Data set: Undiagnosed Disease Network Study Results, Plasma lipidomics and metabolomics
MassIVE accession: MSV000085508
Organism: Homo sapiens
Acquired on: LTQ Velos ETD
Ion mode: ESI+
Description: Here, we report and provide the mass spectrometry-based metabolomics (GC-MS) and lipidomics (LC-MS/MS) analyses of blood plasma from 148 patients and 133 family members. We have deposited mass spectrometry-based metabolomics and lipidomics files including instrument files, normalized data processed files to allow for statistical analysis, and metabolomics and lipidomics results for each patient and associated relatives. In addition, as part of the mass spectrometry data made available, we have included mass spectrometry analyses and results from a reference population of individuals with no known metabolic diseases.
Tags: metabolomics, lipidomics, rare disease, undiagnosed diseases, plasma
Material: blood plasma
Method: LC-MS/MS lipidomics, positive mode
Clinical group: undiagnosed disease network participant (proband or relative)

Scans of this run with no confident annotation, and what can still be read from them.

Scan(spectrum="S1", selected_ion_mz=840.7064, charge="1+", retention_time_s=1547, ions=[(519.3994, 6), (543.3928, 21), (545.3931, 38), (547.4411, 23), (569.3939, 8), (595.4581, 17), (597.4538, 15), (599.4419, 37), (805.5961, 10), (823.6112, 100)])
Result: Ion formula C53H94NO6+; adduct and structure open. A better scan would help confirm this. Some main peaks are unassigned, so the spectrum may be mixed.

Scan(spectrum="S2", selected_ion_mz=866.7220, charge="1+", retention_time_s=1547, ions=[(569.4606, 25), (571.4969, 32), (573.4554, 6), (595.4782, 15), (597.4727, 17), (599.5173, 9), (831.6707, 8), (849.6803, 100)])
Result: Ion formula C55H96NO6+; adduct and structure open. A better scan would help confirm this.

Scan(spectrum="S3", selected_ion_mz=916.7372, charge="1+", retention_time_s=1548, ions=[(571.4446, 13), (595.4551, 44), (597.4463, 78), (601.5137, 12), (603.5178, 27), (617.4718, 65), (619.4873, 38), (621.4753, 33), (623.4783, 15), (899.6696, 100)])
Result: Best ion formula, uncertain: C59H98NO6+.

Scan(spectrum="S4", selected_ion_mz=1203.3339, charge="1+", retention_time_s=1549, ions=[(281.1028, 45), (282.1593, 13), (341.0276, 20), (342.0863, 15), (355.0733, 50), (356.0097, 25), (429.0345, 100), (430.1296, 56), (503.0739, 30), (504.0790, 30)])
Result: Likely siloxane background ion. A better scan would help confirm this. Confidence 0.93.

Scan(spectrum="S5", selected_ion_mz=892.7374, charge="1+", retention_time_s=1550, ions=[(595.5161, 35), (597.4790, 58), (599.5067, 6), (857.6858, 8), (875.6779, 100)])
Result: Best ion formula, uncertain: C57H98NO6+. Some main peaks are unassigned, so the spectrum may be mixed.

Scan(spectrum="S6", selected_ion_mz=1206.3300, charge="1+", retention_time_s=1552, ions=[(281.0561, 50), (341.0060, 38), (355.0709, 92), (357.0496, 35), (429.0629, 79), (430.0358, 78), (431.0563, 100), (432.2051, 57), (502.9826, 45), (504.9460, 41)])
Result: Likely siloxane background ion. A better scan would help confirm this. Confidence 0.93.

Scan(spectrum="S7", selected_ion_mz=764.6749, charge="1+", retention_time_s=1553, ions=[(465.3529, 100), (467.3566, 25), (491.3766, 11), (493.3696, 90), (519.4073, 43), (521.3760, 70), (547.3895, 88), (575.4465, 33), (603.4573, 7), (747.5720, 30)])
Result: Ion formula C47H90NO6+; adduct and structure open. A better scan would help confirm this. Some main peaks are unassigned, so the spectrum may be mixed.

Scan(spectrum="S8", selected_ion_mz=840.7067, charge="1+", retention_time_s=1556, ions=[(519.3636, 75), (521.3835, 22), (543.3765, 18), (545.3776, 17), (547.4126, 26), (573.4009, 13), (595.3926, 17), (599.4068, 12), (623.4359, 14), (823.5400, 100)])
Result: Ion formula C53H94NO6+; adduct and structure open. A better scan would help confirm this. Some main peaks are unassigned, so the spectrum may be mixed.

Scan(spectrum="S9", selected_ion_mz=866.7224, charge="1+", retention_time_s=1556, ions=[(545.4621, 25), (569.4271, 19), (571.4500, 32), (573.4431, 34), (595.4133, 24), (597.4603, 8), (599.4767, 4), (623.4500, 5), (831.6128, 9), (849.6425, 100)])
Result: Best ion formula, uncertain: C55H96NO6+. Some main peaks are unassigned, so the spectrum may be mixed.

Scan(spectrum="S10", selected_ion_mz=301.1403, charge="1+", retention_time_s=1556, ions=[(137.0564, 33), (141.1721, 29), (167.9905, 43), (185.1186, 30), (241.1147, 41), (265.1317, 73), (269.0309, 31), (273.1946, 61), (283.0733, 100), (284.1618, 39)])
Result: Best ion formula, uncertain: C16H22NaO4+. A better scan would help confirm this.

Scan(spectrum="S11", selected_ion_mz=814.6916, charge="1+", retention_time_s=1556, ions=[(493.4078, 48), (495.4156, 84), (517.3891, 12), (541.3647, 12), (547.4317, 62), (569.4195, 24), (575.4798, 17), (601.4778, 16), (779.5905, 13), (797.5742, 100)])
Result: Ion formula C51H92NO6+; adduct and structure open. A better scan would help confirm this.

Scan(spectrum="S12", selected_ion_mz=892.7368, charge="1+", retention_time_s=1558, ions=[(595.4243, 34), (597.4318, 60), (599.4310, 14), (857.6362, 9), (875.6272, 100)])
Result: Ion formula C57H98NO6+; adduct and structure open. A better scan would help confirm this. Some main peaks are unassigned, so the spectrum may be mixed.

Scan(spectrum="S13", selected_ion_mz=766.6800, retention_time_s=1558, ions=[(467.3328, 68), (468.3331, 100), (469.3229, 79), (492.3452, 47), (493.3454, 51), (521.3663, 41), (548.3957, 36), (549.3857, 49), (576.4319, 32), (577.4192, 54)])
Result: Best ion formula, uncertain: C47H90NO6+. The selected precursor is its M+2 isotope peak.

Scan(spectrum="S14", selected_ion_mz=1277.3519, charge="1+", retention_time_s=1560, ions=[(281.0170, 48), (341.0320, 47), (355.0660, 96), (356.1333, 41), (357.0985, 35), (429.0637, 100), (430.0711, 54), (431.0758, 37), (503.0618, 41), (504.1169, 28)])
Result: Likely siloxane background ion. A better scan would help confirm this. Confidence 0.93.

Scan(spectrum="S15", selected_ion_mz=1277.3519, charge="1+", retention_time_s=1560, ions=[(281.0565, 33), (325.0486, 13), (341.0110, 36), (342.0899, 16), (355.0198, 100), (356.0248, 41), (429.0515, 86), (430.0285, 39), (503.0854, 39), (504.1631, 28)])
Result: Likely siloxane background ion. A better scan would help confirm this. Confidence 0.93.

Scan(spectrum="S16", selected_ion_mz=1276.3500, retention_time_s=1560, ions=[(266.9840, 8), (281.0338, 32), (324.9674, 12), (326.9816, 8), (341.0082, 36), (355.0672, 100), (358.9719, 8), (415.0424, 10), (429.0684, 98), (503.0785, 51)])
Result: Likely siloxane background ion. A better scan would help confirm this. Confidence 0.93.

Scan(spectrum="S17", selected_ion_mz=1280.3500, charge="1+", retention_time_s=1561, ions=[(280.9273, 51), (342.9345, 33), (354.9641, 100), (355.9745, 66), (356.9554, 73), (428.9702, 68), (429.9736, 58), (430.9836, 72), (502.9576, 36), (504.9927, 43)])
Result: Likely siloxane background ion. A better scan would help confirm this. Confidence 0.93.

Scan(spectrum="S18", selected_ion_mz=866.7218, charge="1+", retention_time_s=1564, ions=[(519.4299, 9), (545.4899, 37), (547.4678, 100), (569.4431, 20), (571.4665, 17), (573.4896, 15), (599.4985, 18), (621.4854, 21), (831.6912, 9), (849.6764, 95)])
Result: Ion formula C55H96NO6+; adduct and structure open.

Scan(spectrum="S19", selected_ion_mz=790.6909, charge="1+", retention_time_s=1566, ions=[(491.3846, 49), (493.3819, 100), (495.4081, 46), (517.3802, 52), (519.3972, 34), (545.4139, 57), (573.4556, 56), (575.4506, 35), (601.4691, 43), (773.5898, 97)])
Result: Best ion formula, uncertain: C49H92NO6+. Some main peaks are unassigned, so the spectrum may be mixed.

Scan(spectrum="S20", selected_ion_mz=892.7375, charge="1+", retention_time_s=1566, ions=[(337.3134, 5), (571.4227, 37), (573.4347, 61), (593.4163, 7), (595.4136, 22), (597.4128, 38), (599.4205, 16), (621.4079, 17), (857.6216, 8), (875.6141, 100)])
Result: Best ion formula, uncertain: C57H98NO6+.

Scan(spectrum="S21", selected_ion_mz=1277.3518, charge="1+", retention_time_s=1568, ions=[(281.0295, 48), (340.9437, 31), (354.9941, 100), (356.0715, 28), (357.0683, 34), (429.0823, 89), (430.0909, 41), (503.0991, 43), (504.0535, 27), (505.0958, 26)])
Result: Likely siloxane background ion. A better scan would help confirm this. Confidence 0.93.

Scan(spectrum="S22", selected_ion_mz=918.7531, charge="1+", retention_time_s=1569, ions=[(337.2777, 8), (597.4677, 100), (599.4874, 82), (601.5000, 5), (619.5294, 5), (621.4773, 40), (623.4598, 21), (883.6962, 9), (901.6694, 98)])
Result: Best ion formula, uncertain: C59H100NO6+. Some main peaks are unassigned, so the spectrum may be mixed.

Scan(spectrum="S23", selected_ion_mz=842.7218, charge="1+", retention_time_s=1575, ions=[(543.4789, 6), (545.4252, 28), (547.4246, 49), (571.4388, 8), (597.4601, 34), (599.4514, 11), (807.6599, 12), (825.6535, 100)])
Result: Best ion formula, uncertain: C53H96NO6+. Some main peaks are unassigned, so the spectrum may be mixed.

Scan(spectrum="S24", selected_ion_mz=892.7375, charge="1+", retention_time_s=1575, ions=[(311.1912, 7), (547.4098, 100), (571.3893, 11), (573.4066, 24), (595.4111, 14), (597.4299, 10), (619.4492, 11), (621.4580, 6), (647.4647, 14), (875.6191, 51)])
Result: Best ion formula, uncertain: C57H98NO6+.

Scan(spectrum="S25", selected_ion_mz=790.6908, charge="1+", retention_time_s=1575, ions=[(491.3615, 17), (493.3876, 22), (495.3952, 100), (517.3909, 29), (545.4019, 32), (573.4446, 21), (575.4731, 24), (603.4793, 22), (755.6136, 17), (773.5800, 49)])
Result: Best ion formula, uncertain: C49H92NO6+. Some main peaks are unassigned, so the spectrum may be mixed.

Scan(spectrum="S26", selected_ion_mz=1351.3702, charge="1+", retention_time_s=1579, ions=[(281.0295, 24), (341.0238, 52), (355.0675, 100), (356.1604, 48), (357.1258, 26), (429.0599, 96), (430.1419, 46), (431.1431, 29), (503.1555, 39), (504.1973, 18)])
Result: Likely siloxane background ion. A better scan would help confirm this. Confidence 0.93.

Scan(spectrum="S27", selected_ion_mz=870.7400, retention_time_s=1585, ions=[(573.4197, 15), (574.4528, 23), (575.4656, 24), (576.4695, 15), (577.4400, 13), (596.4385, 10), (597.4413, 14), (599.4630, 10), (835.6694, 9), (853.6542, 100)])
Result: Best ion formula, uncertain: C55H98NO6+. The selected precursor is its M+2 isotope peak.

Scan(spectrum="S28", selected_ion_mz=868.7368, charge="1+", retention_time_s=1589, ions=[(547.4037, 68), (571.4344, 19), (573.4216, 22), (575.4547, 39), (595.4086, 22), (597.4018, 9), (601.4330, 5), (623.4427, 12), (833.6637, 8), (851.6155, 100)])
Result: Best ion formula, uncertain: C55H98NO6+. Some main peaks are unassigned, so the spectrum may be mixed.

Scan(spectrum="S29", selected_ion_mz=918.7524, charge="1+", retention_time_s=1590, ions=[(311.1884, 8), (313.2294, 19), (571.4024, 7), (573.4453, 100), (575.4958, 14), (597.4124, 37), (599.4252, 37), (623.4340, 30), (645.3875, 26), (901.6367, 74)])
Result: Best ion formula, uncertain: C59H100NO6+. Some main peaks are unassigned, so the spectrum may be mixed.

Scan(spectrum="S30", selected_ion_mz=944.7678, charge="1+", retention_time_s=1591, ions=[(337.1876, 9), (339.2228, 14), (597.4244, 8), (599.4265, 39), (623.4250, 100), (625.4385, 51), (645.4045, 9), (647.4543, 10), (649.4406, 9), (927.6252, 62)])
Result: Best ion formula, uncertain: C61H102NO6+. A better scan would help confirm this.
